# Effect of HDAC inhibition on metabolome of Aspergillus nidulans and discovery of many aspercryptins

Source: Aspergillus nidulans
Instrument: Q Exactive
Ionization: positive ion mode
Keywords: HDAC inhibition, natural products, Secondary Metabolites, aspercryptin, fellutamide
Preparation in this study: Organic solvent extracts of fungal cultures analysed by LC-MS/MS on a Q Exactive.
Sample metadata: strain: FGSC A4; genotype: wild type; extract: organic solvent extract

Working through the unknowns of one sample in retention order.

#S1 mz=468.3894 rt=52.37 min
57.071 10 C4H9+
69.071 2
71.086 19 C5H11+
73.066 4 C4H9O+
83.086 3
85.102 17 C6H13+
87.045 3
89.060 100
97.102 4 C7H13+
99.117 4
107.071 4
111.117 5 C8H15+
113.133 3
117.091 5 C6H13O2+
133.086 77
151.097 3
169.195 3
177.112 25
195.123 5 C8H19O5+
213.221 4
221.138 2
239.149 4
257.247 9 C16H33O2+
283.175 21 C12H27O7+
301.216 3
301.274 4
407.336 2
451.363 12 C24H51O7+ (loss of NH3)
Annotation: Ion C24H54NO7+, likely [M+NH4]+ of C24H50O7; structure open. Estimated probability 0.81.
Chance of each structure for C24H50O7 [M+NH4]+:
Hexaethylene glycol monododecyl ether, CCCCCCCCCCCCOCCOCCOCCOCCOCCOCCO (0.38)
CCCCCCCCCCC(C)OCCOCCOCCOCCOCCOCCO (in silico) (0.05)
none of these (0.57)

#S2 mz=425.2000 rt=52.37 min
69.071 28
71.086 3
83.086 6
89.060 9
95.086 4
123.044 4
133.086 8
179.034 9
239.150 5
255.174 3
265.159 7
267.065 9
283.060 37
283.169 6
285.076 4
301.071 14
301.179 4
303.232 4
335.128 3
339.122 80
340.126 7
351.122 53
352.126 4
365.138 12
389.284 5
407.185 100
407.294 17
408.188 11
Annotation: By mass alone: 133.086 C6H13O3+, 89.060 C4H9O2+, 83.086 C6H11+, 69.071 C5H9+.

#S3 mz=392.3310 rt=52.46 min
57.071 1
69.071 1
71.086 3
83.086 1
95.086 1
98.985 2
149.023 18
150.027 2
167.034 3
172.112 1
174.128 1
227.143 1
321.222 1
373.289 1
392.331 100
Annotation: By mass alone: 71.086 C5H11+, 69.071 C5H9+.

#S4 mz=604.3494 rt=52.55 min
72.082 39 C4H10N+
89.060 18
117.102 12 C5H13N2O+
120.081 13 C8H10N+
133.086 18
171.149 8 C9H19N2O+
174.055 13 C10H8NO2+
199.144 19 C10H19N2O2+
214.123 12 C14H16NO+
219.149 42 C13H19N2O+
242.117 13 C15H16NO2+
247.144 100 C14H19N2O2+
259.144 7 C15H19N2O2+
283.263 11 C18H35O2+
287.237 7 C20H31O+
290.150 31 C15H20N3O3+
297.279 15 C19H37O2+
301.191 8 C18H25N2O2+
303.232 34 C20H31O2+
304.235 50 C13H30N5O3+
316.166 25 C17H22N3O3+
338.150 11 C19H20N3O3+
344.161 15 C18H22N3O4+
346.212 20 C19H28N3O3+
349.274 19
358.212 11 C20H28N3O3+
415.234 12 C22H31N4O4+
437.218 21 C24H29N4O4+
Annotation: [M+H]+ of C34H45N5O5; a weak lead is Nidulanin A, C=CC(C)(C)Nc1ccccc1C(=O)CC1NC(=O)C(C(C)C)NC(=O)C(C(C)C)NC(=O)C(Cc2ccccc2)NC1=O or something close to it. Likely class: Carboxylic acids and derivatives. Estimated probability 0.51.
Chance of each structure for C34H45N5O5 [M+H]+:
Nidulanin A, C=CC(C)(C)Nc1ccccc1C(=O)CC1NC(=O)C(C(C)C)NC(=O)C(C(C)C)NC(=O)C(Cc2ccccc2)NC1=O (0.39)
C=CC(C)(C)Nc1ccccc1C(=O)CC1NC(=O)C(Cc2ccccc2)NC(=O)C(C(C)C)NC(=O)C(C(C)C)NC1=O (0.16)
none of these (0.45)

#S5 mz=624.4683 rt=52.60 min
72.081 10
83.086 3
86.097 7
89.060 20 C4H9O2+
95.086 4 C7H11+
97.102 4
99.044 4 C5H7O2+
109.102 4 C8H13+
123.117 3
133.086 24 C6H13O3+
161.092 3
177.112 6 C8H17O4+
185.128 3
235.242 9 C17H31+
245.226 12 C18H29+
249.090 3
252.196 3
263.237 14 C18H31O+
281.247 3
301.141 4
307.263 37 C20H35O2+
325.273 100 C20H37O3+
326.277 6
327.201 3
351.264 15
369.274 8
464.348 6
482.358 5
Annotation: Ion C32H66NO10+, likely [M+NH4]+ of C32H62O10; structure open. Estimated probability 0.89.

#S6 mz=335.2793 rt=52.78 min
57.034 19 C3H5O+
57.071 63 C4H9+
59.050 32 C3H7O+
59.061 7
71.086 5 C5H11+
73.066 6 C4H9O+
75.045 100 C3H7O2+
85.102 4 C6H13+
87.045 3
89.060 28
93.055 19 C3H9O3+
95.086 3
113.096 3
115.076 3
115.112 99 C7H15O+
131.070 10 C6H11O3+
131.107 20 C7H15O2+
133.086 12
149.023 3
149.081 47 C6H13O4+
149.117 9 C7H17O3+
151.097 33 C6H15O4+
205.144 8 C10H21O4+
205.180 4 C11H25O3+
223.154 4
279.217 3
317.211 4
319.284 5
Annotation: Ion C18H39O5+, likely [M+H]+ of C18H38O5; structure open. Estimated probability 0.90.

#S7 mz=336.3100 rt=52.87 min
57.034 6 C3H5O+
57.071 26 C4H9+
59.050 8 C3H7O+
59.061 3
69.071 2
71.086 18 C5H11+
73.065 3
75.045 26 C3H7O2+
81.070 3
83.086 3
85.102 16 C6H13+
89.060 97
93.055 5 C3H9O3+
95.086 4
97.102 4 C7H13+
99.117 2
107.071 7 C4H11O3+
109.101 3
111.117 3
115.112 26 C7H15O+
116.115 3
131.070 3
131.107 6 C7H15O2+
133.086 40
149.081 12 C6H13O4+
151.096 100 C6H15O4+
319.284 17
319.300 3
Annotation: [M+NH4]+ of C18H38O4; a weak lead is Triethylene Glycol Monododecyl Ether, CCCCCCCCCCCCOCCOCCOCCO or something close to it. Likely class: Organooxygen compounds. Estimated probability 0.68.
Chance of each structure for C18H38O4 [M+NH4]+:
Triethylene Glycol Monododecyl Ether, CCCCCCCCCCCCOCCOCCOCCO (0.68)
2-[2-[2-(10-methylundecoxy)ethoxy]ethoxy]ethanol, CC(C)CCCCCCCCCOCCOCCOCCO (0.06)
2-[2-[2-(3-methylundecoxy)ethoxy]ethoxy]ethanol, CCCCCCCCC(C)CCOCCOCCOCCO (0.05)
2-[2-[2-(9-methylundecoxy)ethoxy]ethoxy]ethanol, CCC(C)CCCCCCCCOCCOCCOCCO (0.04)
2-[2-[2-(5-methylundecoxy)ethoxy]ethoxy]ethanol, CCCCCCC(C)CCCCOCCOCCOCCO (0.03)
none of these (0.14)

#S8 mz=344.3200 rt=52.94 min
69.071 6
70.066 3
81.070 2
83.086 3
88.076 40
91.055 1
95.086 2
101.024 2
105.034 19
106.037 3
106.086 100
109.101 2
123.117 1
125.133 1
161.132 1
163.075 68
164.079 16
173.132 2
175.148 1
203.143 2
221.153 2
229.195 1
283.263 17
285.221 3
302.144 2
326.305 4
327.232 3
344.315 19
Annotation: By mass alone: 106.086 C4H12NO2+, 88.076 C4H10NO+, 69.071 C5H9+.

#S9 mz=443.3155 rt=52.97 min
57.071 15 C4H9+
59.061 15
69.071 100 C5H9+
81.070 26 C6H9+
83.086 56 C6H11+
87.045 29 C4H7O2+
95.086 25 C7H11+
100.113 39
107.086 19 C8H11+
109.102 24 C8H13+
111.081 17 C7H11O+
121.102 13 C9H13+
123.117 25 C9H15+
125.133 27 C9H17+
133.101 14 C10H13+
145.101 16 C11H13+
147.117 14 C11H15+
191.106 15 C12H15O2+
265.158 17
283.169 43 C19H23O2+
301.180 26 C19H25O3+
315.232 16 C21H31O2+
379.299 15
389.284 13 C28H37O+ (loss of 3 H2O)
397.310 18 C27H41O2+ (loss of CH2O2)
407.294 74 C28H39O2+ (loss of 2 H2O)
425.305 96
443.312 22 C28H43O4+ (precursor)
Annotation: Ion C28H43O4+, likely [M+H]+ of C28H42O4; structure open. Estimated probability 0.75.

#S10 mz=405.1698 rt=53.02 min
69.071 2 C5H9+
71.086 3 C5H11+
81.071 2 C6H9+
89.060 4
95.086 3 C7H11+
109.102 3 C8H13+
123.117 2 C9H15+
129.018 6 C5H5O4+
133.086 3
149.023 2 C8H5O3+
157.013 5 C6H5O5+
158.017 3
185.081 6 C9H13O4+
186.084 5
245.226 3
263.237 4
325.273 4
333.112 3
335.127 6
337.107 7
344.140 4
347.164 15 C23H23O3+ (loss of C2H2O2)
349.107 7 C21H17O5+ (loss of C4H8)
359.164 8
363.159 4 C23H23O4+ (loss of C2H2O)
377.175 10 C24H25O4+ (loss of CO)
387.159 11 C25H23O4+ (loss of H2O)
405.169 100 C25H25O5+ (precursor)
Annotation: Ion C25H25O5+, likely [M+H]+ of C25H24O5; structure open. Estimated probability 0.81.

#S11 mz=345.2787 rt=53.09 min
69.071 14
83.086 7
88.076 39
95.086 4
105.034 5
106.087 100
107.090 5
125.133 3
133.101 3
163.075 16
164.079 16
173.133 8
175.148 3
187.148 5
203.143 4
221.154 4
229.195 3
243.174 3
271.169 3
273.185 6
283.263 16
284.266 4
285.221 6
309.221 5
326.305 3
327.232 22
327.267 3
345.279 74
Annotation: Best ion formula, uncertain: C23H37O2+. Much of the strong signal is not assigned to this ion.

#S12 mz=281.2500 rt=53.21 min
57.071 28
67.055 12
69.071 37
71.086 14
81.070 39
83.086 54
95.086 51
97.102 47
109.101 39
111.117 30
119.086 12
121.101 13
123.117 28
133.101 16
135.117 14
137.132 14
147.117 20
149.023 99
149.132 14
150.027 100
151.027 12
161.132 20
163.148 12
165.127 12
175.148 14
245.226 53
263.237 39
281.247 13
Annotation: By mass alone: 83.086 C6H11+, 81.070 C6H9+, 71.086 C5H11+, 69.071 C5H9+, 67.055 C5H7+.

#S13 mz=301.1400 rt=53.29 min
57.071 7 C4H9+
62.061 100
69.071 12 C5H9+
71.086 11 C5H11+
81.070 17 C6H9+
82.074 7
83.086 18 C6H11+
84.089 6
85.102 7 C6H13+
95.086 23 C7H11+
96.089 9
97.102 17 C7H13+
98.105 8
109.101 24 C8H13+
110.105 8
111.117 9 C8H15+
123.117 10 C9H15+
133.101 23 C10H13+
147.117 6 C11H15+
159.117 6 C12H15+
173.132 38 C13H17+
236.245 7
246.230 16
255.211 15
264.240 12
283.060 12
283.263 20
301.141 84 C16H22NaO4+ (precursor)
Annotation: Best ion formula, uncertain: C16H22NaO4+. The call may need more than this one scan. Estimated probability 0.52.

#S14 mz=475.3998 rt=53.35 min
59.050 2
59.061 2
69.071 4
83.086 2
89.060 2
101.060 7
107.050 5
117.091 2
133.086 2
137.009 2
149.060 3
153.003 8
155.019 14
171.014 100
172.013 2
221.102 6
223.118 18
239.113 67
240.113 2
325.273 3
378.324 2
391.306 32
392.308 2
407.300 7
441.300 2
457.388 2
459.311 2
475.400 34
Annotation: By mass alone: 107.050 C7H7O+, 101.060 C5H9O2+.

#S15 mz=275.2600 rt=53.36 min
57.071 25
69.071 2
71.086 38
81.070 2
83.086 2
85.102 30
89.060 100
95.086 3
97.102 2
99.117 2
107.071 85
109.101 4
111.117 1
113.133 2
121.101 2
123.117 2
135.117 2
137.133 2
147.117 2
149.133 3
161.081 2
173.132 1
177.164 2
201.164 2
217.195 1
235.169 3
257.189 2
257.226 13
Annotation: By mass alone: 107.071 C4H11O3+, 89.060 C4H9O2+, 85.102 C6H13+, 71.086 C5H11+. Possible markers: 89.060 (polyethylene glycol unit).

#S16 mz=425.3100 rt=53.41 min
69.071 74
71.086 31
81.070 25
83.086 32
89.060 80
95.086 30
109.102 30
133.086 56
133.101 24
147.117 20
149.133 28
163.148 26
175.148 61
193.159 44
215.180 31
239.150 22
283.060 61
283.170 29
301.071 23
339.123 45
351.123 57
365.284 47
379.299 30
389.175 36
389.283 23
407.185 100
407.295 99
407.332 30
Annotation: By mass alone: 163.148 C12H19+, 149.133 C11H17+, 147.117 C11H15+, 133.101 C10H13+, 133.086 C6H13O3+, 109.102 C8H13+, 95.086 C7H11+, 89.060 C4H9O2+, 83.086 C6H11+, 81.070 C6H9+, 71.086 C5H11+, 69.071 C5H9+. Possible markers: 133.086 (polyethylene glycol unit), 89.060 (polyethylene glycol unit).

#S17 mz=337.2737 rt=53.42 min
57.071 13 C4H9+
59.061 7
67.055 5 C5H7+
69.071 6 C5H9+
71.086 19 C5H11+
81.070 11 C6H9+
83.086 8 C6H11+
85.102 17 C6H13+
89.060 100
90.064 5
95.086 13 C7H11+
97.102 9 C7H13+
107.071 8 C4H11O3+
107.086 3
109.101 10 C8H13+
111.117 5 C8H15+
121.101 5 C9H13+
123.117 7 C9H15+
133.086 38
147.117 4
151.096 97
152.100 8
263.237 4 C18H31O+ (loss of C3H6O2)
319.263 4
319.284 12
319.300 4
320.287 5
337.273 42 C21H37O3+ (precursor)
Annotation: Ion C21H37O3+, likely [M+H]+ of C21H36O3; structure open. Estimated probability 0.76.

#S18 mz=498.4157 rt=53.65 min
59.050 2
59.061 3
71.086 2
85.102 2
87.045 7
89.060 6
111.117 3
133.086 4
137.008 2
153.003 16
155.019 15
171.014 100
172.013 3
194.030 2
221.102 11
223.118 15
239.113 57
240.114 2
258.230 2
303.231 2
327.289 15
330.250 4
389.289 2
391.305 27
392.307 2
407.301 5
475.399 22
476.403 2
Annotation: By mass alone: 89.060 C4H9O2+, 87.045 C4H7O2+.

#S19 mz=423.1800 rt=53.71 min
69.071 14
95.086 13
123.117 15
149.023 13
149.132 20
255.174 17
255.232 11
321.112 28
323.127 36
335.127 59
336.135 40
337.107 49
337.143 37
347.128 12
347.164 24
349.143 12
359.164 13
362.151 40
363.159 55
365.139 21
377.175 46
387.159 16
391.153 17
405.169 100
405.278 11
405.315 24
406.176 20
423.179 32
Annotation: Ion C25H27O6+, likely [M+H]+ of C25H26O6; structure open.
